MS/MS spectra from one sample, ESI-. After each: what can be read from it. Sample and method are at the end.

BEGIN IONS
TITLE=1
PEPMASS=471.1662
117.0195 100 C4H5O4-
471.1680 60 precursor
327.1606 22 C20H23O4-
END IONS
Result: Tentative composition C25H27O9-. Estimated probability 0.57.

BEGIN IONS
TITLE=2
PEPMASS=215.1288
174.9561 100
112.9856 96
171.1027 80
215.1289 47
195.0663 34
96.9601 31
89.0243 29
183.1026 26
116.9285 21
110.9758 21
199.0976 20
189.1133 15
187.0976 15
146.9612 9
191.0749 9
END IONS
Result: Likely formula C11H20O4 ([M-H]-, ion C11H19O4-). Some main peaks are unassigned, so the spectrum may be mixed.

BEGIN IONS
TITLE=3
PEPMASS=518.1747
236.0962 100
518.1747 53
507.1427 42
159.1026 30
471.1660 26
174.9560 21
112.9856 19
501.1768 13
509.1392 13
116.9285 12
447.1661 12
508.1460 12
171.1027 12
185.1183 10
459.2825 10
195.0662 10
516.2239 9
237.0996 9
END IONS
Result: The ion is C26H29O11-. What was isolated is the M+1 isotope of that ion.
